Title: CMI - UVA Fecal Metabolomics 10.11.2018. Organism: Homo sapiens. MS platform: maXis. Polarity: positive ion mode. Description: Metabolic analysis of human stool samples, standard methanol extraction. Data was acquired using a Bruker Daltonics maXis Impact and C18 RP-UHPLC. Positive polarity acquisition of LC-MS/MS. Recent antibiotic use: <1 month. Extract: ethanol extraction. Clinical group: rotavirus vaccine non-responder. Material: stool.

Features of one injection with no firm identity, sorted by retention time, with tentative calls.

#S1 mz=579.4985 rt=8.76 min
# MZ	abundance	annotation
81.0691	0.54	C6H9+
83.0856	0.76	C6H11+
91.0529	0.13
93.0692	0.17	C7H9+
95.0856	0.44	C7H11+
97.1013	0.82	C7H13+
107.0850	0.24	C8H11+
109.1012	0.56	C8H13+
111.1163	0.50	C8H15+
119.0849	0.19	C9H11+
123.1172	0.26	C9H15+
125.1322	0.28	C9H17+
133.1003	0.27	C10H13+
135.1173	0.29	C10H15+
137.1316	0.35	C10H17+
139.1484	0.18	C10H19+
147.1146	0.15
149.1347	0.15
161.1316	0.20	C12H17+
163.1505	0.14
165.1282	0.15	C11H17O+
179.1455	0.26
179.1797	0.15	C13H23+
193.1599	0.13
245.2281	0.56
263.2376	1.00	C18H31O+
264.2418	0.20
279.2250	0.32
-> Best ion formula, uncertain: C36H67O5+. (p = 0.52).
Ranked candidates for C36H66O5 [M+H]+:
0.16 CCCCCCC(O)CC=CCCCCCCCC(=O)OC(CC=CCCCCCCCC(=O)O)CCCCCC
0.07 CCCCCCC(O)CC=CCCCCCCCC(=O)OC(=O)CCCCCCCC=CCC(O)CCCCCC
0.05 CCCCCCC(CC=CCCCCCCCC(=O)O)OC(CC=CCCCCCCCC(=O)O)CCCCCC
0.03 10-[(Z)-10-hydroxyoctadec-12-enoyl]oxyoctadec-12-enoic acid, CCCCCC=CCC(O)CCCCCCCCC(=O)OC(CC=CCCCCC)CCCCCCCCC(=O)O
0.69 not listed

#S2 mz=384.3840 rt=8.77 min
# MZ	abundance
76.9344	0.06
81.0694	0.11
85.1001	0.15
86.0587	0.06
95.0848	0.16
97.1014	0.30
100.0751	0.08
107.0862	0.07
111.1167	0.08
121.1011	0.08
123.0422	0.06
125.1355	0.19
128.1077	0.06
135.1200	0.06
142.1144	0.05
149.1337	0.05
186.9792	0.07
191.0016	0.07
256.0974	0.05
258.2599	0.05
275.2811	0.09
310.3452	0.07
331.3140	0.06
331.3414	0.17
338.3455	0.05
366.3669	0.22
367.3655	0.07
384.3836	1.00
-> Best ion formula, uncertain: C24H50NO2+.

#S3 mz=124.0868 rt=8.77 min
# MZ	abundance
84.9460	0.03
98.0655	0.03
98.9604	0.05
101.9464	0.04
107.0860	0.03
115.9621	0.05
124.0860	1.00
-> Best ion formula, uncertain: C6H10N3+. A better scan would help confirm this.

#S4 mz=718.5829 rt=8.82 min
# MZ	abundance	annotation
83.0904	0.02
95.0845	0.03
98.0996	0.02
109.0997	0.02
191.0644	0.02
254.2812	0.04
261.1100	0.02
266.2844	0.26	C18H36N+
267.2881	0.09
272.2603	0.05
284.2607	0.02
284.2959	0.22	C18H38NO+
285.2963	0.04
294.2478	0.03
296.1982	0.02
302.3051	0.03
315.1039	0.02
357.1467	0.02
490.5126	0.03
518.4875	0.02
520.5085	0.02
521.5162	0.03
538.5228	0.56
539.5222	0.16
540.5300	0.03
556.5319	1.00	C34H70NO4+ (C6H10O5 lost)
557.5351	0.33
558.5482	0.05
-> Probably HexCer 34:0;O3, C40H79NO9, as [M+H]+. A better scan would help confirm this. (p = 0.75)

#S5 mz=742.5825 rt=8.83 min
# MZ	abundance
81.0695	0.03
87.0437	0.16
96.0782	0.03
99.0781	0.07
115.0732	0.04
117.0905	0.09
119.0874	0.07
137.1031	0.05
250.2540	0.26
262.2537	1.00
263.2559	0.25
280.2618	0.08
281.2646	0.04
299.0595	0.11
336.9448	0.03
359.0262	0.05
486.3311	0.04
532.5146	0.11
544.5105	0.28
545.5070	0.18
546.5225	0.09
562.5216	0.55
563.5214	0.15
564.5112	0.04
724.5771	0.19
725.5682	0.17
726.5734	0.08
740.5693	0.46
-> Ion C42H80NO9+, likely [M+H]+ of C42H79NO9; structure open.

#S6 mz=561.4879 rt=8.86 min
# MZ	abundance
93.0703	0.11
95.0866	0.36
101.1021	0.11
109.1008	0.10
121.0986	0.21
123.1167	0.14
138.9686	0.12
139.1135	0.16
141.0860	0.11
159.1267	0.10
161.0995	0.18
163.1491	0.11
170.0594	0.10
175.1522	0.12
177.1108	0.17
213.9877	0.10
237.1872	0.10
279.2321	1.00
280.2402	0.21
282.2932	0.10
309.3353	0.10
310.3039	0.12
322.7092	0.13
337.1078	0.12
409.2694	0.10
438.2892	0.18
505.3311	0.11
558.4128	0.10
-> The ion is C36H65O4+. A better scan would help confirm this.

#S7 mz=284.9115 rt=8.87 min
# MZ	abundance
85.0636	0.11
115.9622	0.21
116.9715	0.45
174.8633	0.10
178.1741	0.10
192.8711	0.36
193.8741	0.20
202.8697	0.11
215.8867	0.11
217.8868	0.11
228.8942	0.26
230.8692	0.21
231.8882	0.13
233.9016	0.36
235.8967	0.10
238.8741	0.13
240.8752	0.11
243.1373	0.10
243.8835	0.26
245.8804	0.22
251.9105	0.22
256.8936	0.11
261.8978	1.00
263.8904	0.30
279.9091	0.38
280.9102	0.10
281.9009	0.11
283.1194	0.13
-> Reads as inorganic or metal-containing ion. (p = 0.65)

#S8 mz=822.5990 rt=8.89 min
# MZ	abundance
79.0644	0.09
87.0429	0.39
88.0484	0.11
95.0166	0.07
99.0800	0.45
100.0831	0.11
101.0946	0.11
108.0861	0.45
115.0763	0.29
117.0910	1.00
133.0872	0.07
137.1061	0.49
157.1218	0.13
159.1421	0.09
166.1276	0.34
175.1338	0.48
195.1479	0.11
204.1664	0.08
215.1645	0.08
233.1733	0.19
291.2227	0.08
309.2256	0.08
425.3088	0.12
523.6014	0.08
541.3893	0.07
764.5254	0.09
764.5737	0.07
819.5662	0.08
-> Low-mass fragments fit 117.0910 C6H13O2+, 99.0800 C6H11O+.
